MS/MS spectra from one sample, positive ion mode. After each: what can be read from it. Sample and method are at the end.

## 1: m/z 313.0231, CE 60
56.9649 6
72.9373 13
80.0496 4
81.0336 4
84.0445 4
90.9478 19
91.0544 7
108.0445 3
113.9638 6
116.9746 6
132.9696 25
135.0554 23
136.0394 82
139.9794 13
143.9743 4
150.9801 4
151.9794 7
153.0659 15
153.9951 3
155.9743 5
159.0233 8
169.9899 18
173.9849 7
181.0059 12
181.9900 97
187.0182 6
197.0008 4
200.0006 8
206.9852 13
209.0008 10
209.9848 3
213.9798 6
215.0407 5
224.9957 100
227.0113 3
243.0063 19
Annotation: Small ions: 153.0659 C7H9N2O2+, 91.0544 C7H7+.

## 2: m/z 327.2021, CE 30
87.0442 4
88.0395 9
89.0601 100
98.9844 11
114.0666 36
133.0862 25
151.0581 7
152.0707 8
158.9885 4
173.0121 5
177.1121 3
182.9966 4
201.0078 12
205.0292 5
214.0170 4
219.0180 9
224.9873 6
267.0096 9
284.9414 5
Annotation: [M+H]+ of C14H30O8; best candidate, uncertain: heptaethylene glycol, OCCOCCOCCOCCOCCOCCOCCO.
Fragment ions: 133.0862: C6H13O3+; 89.0601: C4H9O2+
Candidates for C14H30O8 [M+H]+, with the chance of each: heptaethylene glycol, OCCOCCOCCOCCOCCOCCOCCO: 0.62; other: 0.38

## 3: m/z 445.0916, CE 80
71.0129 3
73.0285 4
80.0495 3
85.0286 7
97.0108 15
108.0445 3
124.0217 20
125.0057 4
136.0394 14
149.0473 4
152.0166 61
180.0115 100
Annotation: Tentative formulas, best first: C17H21N2O10S+ (97% of fragment height). Top candidate: [M+H]+ of C17H20N2O10S. If C17H21N2O10S+: peaks explained: 180.0115 C8H6NO2S+, 152.0166 C7H6NOS+, 136.0394 C7H6NO2+, 125.0057 C6H5OS+, 124.0217 C6H6NS+, 97.0108 C5H5S+, 85.0286 C4H5O2+, 73.0285 C3H5O2+.

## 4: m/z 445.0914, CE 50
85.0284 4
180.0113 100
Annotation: Tentative formulas, best first: C17H21N2O10S+ (100% of fragment height). Top candidate: [M+H]+ of C17H20N2O10S. If C17H21N2O10S+: peaks explained: 180.0113 C8H6NO2S+, 85.0284 C4H5O2+.

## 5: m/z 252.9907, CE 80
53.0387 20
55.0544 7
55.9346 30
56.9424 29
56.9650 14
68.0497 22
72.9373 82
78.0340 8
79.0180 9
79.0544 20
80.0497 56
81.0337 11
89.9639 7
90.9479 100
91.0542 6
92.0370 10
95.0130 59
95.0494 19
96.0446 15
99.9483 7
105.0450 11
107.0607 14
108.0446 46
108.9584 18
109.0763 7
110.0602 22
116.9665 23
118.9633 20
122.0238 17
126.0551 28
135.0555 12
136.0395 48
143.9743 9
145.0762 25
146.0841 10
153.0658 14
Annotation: Small ions: 95.0130 C5H3O2+, 79.0180 C5H3O+, 78.0340 C5H4N+.

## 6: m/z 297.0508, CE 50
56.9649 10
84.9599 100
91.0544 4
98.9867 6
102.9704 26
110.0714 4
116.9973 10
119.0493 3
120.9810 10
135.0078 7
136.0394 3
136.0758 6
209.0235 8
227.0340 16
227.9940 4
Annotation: Reads as inorganic or metal-containing ion.

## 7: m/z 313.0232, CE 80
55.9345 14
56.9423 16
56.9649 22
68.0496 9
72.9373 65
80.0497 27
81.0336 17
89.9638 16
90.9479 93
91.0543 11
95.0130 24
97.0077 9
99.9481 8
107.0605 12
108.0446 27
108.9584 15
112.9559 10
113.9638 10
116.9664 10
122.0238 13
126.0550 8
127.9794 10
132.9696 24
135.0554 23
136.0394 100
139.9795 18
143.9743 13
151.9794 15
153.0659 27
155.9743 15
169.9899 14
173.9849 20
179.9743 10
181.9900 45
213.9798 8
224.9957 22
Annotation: Small ions: 153.0659 C7H9N2O2+, 126.0550 C6H8NO2+, 108.0446 C6H6NO+, 107.0605 C6H7N2+, 95.0130 C5H3O2+, 91.0543 C7H7+, 81.0336 C5H5O+, 80.0497 C5H6N+, 68.0496 C4H6N+.

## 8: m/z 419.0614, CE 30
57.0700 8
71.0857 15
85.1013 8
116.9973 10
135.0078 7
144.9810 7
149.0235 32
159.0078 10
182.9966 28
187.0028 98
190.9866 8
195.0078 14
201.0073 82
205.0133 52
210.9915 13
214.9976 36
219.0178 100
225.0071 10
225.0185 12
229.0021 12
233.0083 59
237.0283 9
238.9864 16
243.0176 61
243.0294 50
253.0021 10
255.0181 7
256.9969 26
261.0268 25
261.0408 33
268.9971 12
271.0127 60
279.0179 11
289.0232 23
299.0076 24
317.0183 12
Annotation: Reads as metal adduct ion.

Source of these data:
Source given for the study: Homo sapiens
Study: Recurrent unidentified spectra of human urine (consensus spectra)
